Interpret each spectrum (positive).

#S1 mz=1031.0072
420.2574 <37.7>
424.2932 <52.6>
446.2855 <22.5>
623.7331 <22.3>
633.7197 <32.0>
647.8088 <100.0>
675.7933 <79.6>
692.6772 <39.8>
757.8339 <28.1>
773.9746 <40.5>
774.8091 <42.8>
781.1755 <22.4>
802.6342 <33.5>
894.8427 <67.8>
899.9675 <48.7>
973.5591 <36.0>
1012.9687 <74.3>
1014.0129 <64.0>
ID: Best ion formula, uncertain: C67H132NO5+. A better scan would help confirm this. tR 4630 s.

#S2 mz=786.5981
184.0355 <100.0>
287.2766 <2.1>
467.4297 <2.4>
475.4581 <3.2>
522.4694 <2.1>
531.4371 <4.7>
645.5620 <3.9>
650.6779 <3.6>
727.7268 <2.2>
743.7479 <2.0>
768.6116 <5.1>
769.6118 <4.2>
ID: Best ion formula, uncertain: C44H85NO8P+. Class: Glycerophospholipids. Estimated probability 0.82. tR 4648 s.
Assigned peaks: 184.0355 = C8H8O5+•

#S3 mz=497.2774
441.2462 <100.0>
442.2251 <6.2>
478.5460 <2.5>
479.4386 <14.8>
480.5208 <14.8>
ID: Composition C28H43NaO4P+; not identified further. Another ion of the same compound would help confirm this. Much of the strong signal is not assigned to this ion. tR 4668 s.

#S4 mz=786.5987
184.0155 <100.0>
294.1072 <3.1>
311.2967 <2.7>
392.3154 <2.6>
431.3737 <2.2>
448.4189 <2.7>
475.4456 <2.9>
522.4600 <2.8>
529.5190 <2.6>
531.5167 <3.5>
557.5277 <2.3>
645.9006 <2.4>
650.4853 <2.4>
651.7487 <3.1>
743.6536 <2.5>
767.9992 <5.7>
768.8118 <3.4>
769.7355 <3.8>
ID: Best ion formula, uncertain: C44H85NO8P+. Class: Glycerophospholipids. Estimated probability 0.66. tR 4730 s.
Assigned peaks: 184.0155 = C7H7NO3P+

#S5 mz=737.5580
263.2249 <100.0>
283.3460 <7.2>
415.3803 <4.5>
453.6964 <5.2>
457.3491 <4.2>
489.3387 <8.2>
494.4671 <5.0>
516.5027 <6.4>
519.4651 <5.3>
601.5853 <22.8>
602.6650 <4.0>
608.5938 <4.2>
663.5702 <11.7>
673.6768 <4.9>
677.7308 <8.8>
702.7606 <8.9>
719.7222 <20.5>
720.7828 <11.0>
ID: Formula candidates: C42H78N2O6P+ (score 0.09, explains 53%). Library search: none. tR 4791 s.

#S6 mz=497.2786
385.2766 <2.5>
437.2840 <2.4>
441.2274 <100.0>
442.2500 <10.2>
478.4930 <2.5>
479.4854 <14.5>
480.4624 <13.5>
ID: Composition C28H43NaO4P+; not identified further. Another ion of the same compound would help confirm this. Much of the strong signal is not assigned to this ion. tR 4802 s.

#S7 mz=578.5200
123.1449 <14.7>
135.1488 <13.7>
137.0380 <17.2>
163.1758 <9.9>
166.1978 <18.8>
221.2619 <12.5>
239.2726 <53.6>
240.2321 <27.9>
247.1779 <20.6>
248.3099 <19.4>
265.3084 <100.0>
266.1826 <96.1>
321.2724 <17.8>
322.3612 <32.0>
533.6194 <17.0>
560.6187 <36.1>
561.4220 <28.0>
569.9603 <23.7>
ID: Best ion formula, uncertain: C37H69O4+. What was isolated is the M+1 isotope of that ion. tR 5204 s.

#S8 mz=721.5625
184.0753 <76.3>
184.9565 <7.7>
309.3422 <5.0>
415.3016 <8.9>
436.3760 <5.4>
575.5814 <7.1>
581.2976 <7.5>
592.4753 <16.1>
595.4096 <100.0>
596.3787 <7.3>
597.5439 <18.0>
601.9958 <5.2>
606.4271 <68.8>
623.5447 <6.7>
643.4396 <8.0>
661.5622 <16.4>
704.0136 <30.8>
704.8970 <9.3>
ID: Best ion formula, uncertain: C42H78N2O5P+. tR 5275 s.

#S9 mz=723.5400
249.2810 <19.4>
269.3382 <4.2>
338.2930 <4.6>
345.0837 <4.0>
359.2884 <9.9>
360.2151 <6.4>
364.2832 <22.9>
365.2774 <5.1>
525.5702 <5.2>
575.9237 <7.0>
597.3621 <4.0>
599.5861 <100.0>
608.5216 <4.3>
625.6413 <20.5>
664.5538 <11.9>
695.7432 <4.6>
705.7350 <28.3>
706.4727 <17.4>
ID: Formula candidates: C39H77N2NaO6P+ (score 0.08, explains 56%). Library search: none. tR 5289 s.

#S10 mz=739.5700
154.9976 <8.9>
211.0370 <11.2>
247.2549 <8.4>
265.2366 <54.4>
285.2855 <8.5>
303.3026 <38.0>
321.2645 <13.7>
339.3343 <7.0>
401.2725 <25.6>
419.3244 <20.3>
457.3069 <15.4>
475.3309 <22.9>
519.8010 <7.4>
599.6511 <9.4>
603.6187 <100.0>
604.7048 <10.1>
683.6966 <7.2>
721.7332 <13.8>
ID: Formula candidates: C40H81N2NaO6P+ (score 0.15, explains 68%). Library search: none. tR 5335 s.

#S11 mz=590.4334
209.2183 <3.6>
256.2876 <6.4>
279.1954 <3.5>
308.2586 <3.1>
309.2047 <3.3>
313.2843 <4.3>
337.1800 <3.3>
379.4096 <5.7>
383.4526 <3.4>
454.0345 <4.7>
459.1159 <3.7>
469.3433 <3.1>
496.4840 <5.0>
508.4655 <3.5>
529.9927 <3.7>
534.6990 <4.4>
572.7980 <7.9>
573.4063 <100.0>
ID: Precursor loses NH3 to 573.4063. Formula candidates: C37H56N3O3+ (score 0.19, explains 49%). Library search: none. tR 5384 s.

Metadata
Organism or sample type: Homo sapiens
Mass spectrometer: LTQ Orbitrap Velos
Preparation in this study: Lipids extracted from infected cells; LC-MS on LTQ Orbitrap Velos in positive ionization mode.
Sample metadata: time: 36 h post-infection; dose: MOI 5; treatment: icSARS-CoV infection; strain: 2B4; material: cells; method: lipidomics, positive ionization, LTQ Orbitrap Velos
Project: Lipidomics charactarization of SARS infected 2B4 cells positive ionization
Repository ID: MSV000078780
